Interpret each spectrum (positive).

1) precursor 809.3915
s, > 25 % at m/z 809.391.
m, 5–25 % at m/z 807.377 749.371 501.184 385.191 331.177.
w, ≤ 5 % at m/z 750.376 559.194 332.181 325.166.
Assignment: Losses from the precursor: C2H4O2 to 749.371. Elutes at 6.1 min.

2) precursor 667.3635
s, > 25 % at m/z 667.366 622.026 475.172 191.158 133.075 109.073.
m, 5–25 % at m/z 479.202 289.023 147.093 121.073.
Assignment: Tentative composition C42H51O7+. A better scan would help confirm this. Much of the strong signal is not assigned to this ion. Elutes at 6.1 min.

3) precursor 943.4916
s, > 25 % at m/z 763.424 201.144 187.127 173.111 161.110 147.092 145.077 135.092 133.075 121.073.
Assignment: Losses from the precursor: C6H12O6 to 763.424. Fragments with one fitting formula: 147.092 C9H11N2+, 133.075 C8H9N2+. Elutes at 6.1 min.

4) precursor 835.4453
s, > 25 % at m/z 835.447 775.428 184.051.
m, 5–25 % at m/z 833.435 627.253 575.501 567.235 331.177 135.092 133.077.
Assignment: No confident match or formula. Elutes at 6.1 min.

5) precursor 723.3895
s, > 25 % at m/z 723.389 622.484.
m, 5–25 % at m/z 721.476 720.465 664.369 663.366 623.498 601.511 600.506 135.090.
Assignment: Losses from the precursor: C2H4O2 to 663.366. Elutes at 6.2 min.

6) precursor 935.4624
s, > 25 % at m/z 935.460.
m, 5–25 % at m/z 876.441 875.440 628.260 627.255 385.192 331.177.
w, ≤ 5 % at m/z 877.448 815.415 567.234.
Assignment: Losses from the precursor: C2H4O2 to 875.440. Elutes at 6.2 min.

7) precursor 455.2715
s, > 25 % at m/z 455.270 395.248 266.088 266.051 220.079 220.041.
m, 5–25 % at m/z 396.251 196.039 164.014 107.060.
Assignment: Losses from the precursor: C2H4O2 to 395.248. Fragments with one fitting formula: 107.060 C6H7N2+. Elutes at 6.2 min.

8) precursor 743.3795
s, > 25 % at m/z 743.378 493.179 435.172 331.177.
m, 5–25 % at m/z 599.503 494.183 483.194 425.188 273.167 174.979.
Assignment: Not annotated. Elutes at 6.2 min.

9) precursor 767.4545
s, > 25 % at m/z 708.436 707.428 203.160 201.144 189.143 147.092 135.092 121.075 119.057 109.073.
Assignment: No confident match or formula. Elutes at 6.3 min.

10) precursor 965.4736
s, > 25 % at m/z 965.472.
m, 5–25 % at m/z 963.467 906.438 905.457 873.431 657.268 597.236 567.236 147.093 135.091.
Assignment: No annotation. Elutes at 6.3 min.

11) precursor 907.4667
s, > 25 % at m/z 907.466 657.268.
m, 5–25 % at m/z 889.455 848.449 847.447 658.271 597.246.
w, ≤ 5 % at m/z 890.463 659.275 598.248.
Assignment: Losses from the precursor: H2O to 889.455, C2H4O2 to 847.447. Elutes at 6.3 min.

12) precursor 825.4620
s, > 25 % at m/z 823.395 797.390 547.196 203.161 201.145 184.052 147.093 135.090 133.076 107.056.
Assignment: Fragments with one fitting formula: 133.076 C8H9N2+. Elutes at 6.3 min.

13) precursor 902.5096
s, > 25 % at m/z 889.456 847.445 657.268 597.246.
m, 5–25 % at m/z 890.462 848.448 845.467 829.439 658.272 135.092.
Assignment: Unassigned. Elutes at 6.3 min.

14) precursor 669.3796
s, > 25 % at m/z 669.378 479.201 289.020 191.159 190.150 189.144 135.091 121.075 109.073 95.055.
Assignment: No confident match or formula. Elutes at 6.3 min.

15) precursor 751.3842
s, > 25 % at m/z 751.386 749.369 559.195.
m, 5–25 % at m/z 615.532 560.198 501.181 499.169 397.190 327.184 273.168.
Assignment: Not annotated. Elutes at 6.3 min.

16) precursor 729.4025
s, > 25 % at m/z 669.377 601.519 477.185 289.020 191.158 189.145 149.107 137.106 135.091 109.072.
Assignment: Fragments with one fitting formula: 149.107 C9H13N2+, 137.106 C8H13N2+. Elutes at 6.4 min.

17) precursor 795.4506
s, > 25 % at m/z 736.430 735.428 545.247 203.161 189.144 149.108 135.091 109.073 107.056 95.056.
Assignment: Losses from the precursor: C2H4O2 to 735.428. Elutes at 6.4 min.

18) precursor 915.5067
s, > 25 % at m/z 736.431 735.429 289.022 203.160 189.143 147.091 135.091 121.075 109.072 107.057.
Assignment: Fragments with one fitting formula: 147.091 C9H11N2+. Elutes at 6.4 min.

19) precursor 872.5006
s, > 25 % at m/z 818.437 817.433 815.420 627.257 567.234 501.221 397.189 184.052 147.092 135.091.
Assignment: Unknown. Elutes at 6.4 min.

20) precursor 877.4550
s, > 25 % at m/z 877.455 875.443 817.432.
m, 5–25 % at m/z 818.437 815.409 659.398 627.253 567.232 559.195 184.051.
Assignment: Losses from the precursor: C2H4O2 to 817.432. Elutes at 6.5 min.

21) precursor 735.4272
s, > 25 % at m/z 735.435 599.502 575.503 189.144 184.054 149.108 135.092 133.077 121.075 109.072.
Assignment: Fragments with one fitting formula: 149.108 C9H13N2+. Elutes at 6.5 min.

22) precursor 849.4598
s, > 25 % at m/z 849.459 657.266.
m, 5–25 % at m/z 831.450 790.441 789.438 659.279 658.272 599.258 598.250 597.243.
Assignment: Losses from the precursor: H2O to 831.450, C2H4O2 to 789.438. Elutes at 6.6 min.

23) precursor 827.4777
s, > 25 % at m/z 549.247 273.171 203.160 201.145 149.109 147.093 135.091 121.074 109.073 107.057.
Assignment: Unassigned. Elutes at 6.6 min.

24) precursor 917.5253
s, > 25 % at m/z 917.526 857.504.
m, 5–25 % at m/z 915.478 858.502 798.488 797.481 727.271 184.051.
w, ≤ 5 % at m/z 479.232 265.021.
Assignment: Losses from the precursor: C2H4O2 to 857.504. Elutes at 6.7 min.

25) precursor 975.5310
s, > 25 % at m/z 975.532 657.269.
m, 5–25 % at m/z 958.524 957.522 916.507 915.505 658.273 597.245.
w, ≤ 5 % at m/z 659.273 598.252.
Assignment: Losses from the precursor: H2O to 957.522, C2H4O2 to 915.505. Elutes at 6.7 min.

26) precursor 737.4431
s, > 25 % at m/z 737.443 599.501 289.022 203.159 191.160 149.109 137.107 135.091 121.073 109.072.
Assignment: Fragments with one fitting formula: 137.107 C8H13N2+. Elutes at 6.7 min.

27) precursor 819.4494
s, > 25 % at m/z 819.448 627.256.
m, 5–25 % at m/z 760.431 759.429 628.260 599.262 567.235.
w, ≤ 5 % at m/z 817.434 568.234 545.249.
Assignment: Losses from the precursor: C2H4O2 to 759.429. Elutes at 6.7 min.

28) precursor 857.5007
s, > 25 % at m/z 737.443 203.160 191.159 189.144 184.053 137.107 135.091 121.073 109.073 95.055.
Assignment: Fragments with one fitting formula: 137.107 C8H13N2+. Elutes at 6.8 min.

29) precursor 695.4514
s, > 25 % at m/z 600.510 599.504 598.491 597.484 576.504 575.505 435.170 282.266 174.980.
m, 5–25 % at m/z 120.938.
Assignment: Unknown. Elutes at 7.4 min.

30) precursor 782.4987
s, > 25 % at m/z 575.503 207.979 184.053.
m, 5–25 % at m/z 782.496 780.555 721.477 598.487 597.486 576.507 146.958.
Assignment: Likely the lipid PS 34:2 (C40H74NO10P, [M+Na]+). This ion alone may not settle the call. Confidence 0.79. Elutes at 9.2 min.
Peak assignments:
  782.496 = precursor
  721.477 = C39H71NaO8P+

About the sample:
Organism or sample type: Chroogomphus ochraceus
MS platform: impact HD
Sample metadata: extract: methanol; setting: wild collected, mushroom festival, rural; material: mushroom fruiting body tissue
Title: Mount Pisgah Mushrooms 2019 Samples
Accession: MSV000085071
